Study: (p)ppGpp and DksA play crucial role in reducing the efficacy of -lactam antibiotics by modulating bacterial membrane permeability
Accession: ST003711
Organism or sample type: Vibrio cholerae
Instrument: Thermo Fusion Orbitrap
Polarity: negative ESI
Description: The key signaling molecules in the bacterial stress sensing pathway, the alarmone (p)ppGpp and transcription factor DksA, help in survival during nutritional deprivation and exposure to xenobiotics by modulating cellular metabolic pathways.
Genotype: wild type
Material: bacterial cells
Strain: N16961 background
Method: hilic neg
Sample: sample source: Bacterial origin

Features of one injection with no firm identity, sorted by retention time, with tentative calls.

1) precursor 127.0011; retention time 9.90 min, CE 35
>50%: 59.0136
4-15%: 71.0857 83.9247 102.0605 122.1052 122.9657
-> Ion formula probably C3H4NaO4-. This ion alone may not settle the call. Estimated probability 0.77.
Assigned peaks: 59.0136 C2H3O2- loss of CHNaO2

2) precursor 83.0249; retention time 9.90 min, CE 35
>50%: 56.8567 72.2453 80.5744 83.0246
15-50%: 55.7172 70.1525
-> Ion formula probably C3H3N2O-. This scan alone may not settle the call. Much of the strong signal is not assigned to this ion.

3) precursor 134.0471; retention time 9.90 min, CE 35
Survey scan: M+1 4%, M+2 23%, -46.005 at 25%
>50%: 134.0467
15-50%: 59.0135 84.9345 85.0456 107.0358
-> The ion is C5H4N5-. This scan alone may not settle the call.

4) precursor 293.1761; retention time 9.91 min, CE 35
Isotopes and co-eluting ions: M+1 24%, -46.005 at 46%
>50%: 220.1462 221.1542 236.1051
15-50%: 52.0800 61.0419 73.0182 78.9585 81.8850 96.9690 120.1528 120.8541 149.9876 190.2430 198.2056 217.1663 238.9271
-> The ion is C17H25O4-. This scan alone may not settle the call. Much of the strong signal is not assigned to this ion.

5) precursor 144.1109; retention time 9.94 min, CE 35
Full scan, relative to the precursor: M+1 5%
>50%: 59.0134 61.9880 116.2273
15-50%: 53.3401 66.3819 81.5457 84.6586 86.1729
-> Ion formula probably C8H15O2-. What was isolated is the M+1 isotope of that ion.

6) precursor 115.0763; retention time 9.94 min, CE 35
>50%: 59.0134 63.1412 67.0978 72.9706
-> Ion formula probably C6H11O2-. This scan alone may not settle the call. Much of the strong signal is not assigned to this ion. The spectrum may be mixed.

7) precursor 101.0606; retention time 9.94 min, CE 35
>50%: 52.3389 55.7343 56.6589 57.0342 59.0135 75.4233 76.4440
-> Ion formula probably C5H9O2-. This scan alone may not settle the call. Much of the strong signal is not assigned to this ion. The spectrum may be mixed.

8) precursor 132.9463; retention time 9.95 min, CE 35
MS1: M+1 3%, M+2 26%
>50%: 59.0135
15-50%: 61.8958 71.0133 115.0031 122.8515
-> No formula scored well. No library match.

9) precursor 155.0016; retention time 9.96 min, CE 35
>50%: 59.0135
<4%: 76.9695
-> Ion formula probably C3H7O5S-. The call may need more than this one scan. Estimated probability 0.73.
Assigned peaks: 59.0135 C2H3O2- loss of CH4O3S
Candidates for C3H8O5S [M-H]-, with the chance of each: 39% LLQ, O=S(=O)(O)CC(O)CO; 61% not listed

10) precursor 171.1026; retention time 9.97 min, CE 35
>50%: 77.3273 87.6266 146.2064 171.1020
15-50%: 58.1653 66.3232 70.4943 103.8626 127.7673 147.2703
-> Ion formula probably C9H15O3-. This scan alone may not settle the call. Much of the strong signal is not assigned to this ion. The spectrum may be mixed.

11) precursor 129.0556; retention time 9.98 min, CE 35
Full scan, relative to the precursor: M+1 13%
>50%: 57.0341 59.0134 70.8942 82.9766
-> Ion formula probably C6H9O3-. Estimated probability 0.89.
Assigned peaks: 57.0341 C3H5O- loss of C3H4O2; 59.0134 C2H3O2- loss of C4H6O

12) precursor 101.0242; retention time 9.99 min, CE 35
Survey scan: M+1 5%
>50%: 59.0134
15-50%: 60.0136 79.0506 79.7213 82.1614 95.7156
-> The ion is C4H5O3-. This scan alone may not settle the call. Much of the strong signal is not assigned to this ion.

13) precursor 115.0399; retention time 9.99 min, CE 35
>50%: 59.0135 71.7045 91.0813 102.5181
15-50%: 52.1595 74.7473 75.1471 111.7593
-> The ion is C5H7O3-. This scan alone may not settle the call. Much of the strong signal is not assigned to this ion. The spectrum may be mixed.

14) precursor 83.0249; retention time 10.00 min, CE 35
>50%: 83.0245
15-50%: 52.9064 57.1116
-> Ion formula probably C3H3N2O-. This scan alone may not settle the call.

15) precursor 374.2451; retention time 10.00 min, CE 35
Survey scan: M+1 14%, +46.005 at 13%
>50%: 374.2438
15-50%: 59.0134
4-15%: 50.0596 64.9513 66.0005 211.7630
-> Ion formula probably C21H32N3O3-. This ion alone may not settle the call.

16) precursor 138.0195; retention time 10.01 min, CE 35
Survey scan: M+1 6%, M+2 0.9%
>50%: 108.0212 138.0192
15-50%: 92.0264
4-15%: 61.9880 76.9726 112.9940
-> The ion is C6H4NO3-.

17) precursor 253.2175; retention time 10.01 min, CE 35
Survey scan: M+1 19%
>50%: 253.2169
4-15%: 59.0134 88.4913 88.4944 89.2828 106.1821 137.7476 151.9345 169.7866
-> Ion formula probably C16H29O2-. This scan alone may not settle the call.

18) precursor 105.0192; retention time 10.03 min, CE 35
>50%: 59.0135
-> Ion formula probably C3H5O4-. Estimated probability 0.89.
Assigned peaks: 59.0135 C2H3O2- loss of CH2O2

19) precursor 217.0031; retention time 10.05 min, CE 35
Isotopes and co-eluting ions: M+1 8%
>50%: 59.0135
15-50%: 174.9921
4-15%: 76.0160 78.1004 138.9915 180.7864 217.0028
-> Mass differences fit C2H2O to 174.9921. No formula scored well. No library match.
